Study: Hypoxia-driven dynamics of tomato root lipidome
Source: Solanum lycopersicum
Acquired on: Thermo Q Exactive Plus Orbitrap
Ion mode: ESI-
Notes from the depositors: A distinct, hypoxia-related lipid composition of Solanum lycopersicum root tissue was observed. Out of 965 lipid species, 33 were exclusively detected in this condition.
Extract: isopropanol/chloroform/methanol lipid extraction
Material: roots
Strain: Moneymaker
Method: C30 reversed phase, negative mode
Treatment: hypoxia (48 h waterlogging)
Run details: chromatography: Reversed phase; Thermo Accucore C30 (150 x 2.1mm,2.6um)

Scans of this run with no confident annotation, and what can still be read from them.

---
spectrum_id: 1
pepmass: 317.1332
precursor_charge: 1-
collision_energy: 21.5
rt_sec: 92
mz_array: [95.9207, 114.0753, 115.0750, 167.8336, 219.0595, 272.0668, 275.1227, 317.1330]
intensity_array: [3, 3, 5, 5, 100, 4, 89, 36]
Likely formula C17H22N2O2S ([M-H]-, ion C17H21N2O2S-).
Annotated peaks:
219.0595: C11H11N2OS- (C6H10O lost)
275.1227: C15H19N2OS- (C2H2O lost)
317.1330: C17H21N2O2S- (precursor)

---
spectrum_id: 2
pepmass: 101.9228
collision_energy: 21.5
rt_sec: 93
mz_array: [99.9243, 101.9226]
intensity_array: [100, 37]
Likely inorganic or metal-containing ion. A better scan would help confirm this. The spectrum may be mixed.

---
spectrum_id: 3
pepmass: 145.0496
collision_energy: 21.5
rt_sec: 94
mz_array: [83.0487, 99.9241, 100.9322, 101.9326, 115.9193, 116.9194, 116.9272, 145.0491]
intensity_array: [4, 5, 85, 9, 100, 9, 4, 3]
Likely inorganic or metal-containing ion. The spectrum may be mixed.

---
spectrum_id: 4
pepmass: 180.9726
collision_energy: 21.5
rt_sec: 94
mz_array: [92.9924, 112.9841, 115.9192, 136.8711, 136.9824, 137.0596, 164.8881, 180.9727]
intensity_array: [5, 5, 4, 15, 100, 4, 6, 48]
Likely inorganic or metal-containing ion.

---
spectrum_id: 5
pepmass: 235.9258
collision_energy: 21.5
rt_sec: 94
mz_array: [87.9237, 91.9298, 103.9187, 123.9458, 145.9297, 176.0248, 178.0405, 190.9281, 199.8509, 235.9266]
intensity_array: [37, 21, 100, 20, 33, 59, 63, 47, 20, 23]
Likely inorganic or metal-containing ion.

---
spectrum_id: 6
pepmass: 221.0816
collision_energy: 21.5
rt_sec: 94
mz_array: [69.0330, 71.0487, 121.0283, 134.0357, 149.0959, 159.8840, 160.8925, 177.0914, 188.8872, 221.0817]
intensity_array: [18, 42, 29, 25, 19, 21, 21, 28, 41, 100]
[M-H]- of C12H14O4; best candidate, uncertain: Monobutyl phthalate, CCCCOC(=O)c1ccccc1C(=O)O.

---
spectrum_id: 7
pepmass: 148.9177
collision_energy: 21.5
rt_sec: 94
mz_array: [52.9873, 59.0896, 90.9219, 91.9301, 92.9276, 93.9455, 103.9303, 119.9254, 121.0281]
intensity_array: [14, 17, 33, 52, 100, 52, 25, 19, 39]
Likely inorganic or metal-containing ion.

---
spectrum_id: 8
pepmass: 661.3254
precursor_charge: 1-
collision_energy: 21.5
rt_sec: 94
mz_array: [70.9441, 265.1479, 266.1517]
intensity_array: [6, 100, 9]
Tentative formulas, best first: C36H45N4O8-, score 0.12. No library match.

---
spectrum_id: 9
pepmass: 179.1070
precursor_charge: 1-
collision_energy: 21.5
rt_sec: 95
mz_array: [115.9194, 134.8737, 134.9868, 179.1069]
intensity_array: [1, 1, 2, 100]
Likely inorganic or metal-containing ion. A better scan would help confirm this.

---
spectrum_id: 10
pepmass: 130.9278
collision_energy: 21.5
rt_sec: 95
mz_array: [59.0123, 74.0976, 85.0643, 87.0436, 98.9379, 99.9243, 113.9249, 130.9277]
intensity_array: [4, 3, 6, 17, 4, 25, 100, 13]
Likely inorganic or metal-containing ion.

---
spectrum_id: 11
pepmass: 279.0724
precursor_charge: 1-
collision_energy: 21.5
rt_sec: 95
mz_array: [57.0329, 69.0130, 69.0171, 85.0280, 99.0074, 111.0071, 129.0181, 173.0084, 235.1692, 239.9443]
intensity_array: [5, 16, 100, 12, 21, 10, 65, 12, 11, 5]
Ion formula probably C10H15O9-.

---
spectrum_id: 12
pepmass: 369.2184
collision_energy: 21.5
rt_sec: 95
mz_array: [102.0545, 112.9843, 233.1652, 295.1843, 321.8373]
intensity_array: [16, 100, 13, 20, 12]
Ion formula probably C22H29N2O3-. A better scan would help confirm this. Some main peaks are unassigned, so the spectrum may be mixed.

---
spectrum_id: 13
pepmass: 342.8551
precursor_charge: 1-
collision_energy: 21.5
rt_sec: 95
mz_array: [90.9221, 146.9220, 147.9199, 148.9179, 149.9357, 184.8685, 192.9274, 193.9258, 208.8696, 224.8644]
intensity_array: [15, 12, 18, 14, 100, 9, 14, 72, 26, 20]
Likely inorganic or metal-containing ion.

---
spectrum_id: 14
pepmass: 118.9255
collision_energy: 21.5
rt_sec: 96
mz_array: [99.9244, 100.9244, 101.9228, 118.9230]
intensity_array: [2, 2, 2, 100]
Likely inorganic or metal-containing ion.

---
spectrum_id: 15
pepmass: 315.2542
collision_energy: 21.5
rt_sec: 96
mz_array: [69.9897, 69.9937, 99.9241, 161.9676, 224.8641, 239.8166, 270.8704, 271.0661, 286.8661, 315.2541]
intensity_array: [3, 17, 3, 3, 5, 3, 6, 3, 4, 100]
Ion formula probably C18H35O4-.

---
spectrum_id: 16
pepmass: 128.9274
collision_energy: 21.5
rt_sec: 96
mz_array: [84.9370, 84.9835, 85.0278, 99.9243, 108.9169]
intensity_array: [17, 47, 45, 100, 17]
Likely inorganic or metal-containing ion. The spectrum may be mixed.

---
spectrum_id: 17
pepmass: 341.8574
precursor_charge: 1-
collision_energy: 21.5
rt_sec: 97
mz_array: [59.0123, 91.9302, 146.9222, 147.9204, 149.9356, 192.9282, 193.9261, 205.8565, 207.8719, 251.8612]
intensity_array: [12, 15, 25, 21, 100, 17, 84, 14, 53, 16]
Likely inorganic or metal-containing ion.

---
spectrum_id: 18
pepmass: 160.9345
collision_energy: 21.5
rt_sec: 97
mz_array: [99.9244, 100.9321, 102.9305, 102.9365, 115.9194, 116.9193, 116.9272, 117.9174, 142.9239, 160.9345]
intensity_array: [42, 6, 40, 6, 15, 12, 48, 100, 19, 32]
Likely inorganic or metal-containing ion. The spectrum may be mixed.

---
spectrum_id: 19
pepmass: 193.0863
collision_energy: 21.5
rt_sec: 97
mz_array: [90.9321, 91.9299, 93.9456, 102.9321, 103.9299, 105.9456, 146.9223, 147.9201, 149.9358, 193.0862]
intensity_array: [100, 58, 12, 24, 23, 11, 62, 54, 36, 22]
Likely inorganic or metal-containing ion. The spectrum may be mixed.

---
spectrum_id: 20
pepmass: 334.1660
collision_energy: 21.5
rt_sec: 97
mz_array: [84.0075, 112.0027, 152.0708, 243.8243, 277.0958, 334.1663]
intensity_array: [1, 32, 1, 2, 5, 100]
Ion formula C18H24NO5-; adduct and structure open. Possibly formed in the source.

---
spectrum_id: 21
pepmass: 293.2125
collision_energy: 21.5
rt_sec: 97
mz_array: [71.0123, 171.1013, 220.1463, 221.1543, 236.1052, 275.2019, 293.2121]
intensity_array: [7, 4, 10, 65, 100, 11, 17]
Ion formula C18H29O3-; adduct and structure open. A better scan would help confirm this. The spectrum may be mixed.

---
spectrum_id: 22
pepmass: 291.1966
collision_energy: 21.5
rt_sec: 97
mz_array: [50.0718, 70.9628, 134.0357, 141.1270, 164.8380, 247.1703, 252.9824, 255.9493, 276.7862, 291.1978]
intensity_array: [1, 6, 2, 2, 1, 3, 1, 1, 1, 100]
Ion formula probably C18H27O3-. A better scan would help confirm this.

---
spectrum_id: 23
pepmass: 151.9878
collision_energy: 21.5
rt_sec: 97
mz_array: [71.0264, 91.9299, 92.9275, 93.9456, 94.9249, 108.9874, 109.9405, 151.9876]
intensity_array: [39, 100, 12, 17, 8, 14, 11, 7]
Likely inorganic or metal-containing ion.

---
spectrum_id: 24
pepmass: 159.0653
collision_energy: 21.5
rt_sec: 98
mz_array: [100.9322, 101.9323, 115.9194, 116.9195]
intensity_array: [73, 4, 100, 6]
Likely inorganic or metal-containing ion. The spectrum may be mixed.

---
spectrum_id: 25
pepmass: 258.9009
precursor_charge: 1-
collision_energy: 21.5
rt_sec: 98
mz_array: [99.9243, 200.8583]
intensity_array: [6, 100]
Likely inorganic or metal-containing ion. A better scan would help confirm this.

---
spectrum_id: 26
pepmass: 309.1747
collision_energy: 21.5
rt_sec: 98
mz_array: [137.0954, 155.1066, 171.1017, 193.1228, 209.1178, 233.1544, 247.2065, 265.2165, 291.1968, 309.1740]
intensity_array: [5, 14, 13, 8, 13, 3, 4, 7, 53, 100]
Ion formula probably C14H29O5S-. The call may need more than this one scan. The spectrum may be mixed.

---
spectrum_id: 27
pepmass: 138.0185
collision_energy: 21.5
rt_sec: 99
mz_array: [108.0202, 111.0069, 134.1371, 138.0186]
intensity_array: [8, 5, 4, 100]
Likely inorganic or metal-containing ion. A better scan would help confirm this.

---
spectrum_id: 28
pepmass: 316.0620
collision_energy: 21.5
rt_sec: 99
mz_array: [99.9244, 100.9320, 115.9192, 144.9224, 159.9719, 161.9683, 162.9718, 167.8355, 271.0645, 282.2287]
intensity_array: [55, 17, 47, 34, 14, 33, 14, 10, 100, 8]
Likely inorganic or metal-containing ion.

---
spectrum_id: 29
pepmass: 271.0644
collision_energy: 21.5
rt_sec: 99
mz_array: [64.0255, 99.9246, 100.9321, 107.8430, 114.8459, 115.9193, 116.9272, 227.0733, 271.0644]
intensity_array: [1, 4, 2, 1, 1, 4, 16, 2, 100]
Likely inorganic or metal-containing ion. The spectrum may be mixed.

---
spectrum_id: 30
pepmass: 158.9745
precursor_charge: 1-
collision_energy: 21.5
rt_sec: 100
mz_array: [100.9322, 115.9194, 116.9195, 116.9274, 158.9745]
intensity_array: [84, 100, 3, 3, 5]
Likely inorganic or metal-containing ion.

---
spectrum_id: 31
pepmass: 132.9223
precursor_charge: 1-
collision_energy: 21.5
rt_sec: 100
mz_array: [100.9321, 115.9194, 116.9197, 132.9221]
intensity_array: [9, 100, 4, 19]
Likely inorganic or metal-containing ion. A better scan would help confirm this.

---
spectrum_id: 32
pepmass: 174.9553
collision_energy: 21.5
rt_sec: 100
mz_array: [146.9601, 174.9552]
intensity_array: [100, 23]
Likely inorganic or metal-containing ion.

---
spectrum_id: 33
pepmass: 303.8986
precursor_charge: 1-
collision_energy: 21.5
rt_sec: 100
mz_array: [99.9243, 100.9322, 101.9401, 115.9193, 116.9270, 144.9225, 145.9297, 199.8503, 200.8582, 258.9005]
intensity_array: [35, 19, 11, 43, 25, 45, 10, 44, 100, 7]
Likely inorganic or metal-containing ion.

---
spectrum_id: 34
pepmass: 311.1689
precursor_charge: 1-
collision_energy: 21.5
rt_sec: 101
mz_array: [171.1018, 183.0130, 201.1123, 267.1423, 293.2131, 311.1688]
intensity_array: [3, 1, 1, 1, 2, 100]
Likely formula C17H28O3S ([M-H]-, ion C17H27O3S-).
Annotated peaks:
171.1018: C9H15O3-
183.0130: C8H7O3S-
267.1423: C15H23O2S- (C2H4O lost)
311.1688: C17H27O3S- (precursor)
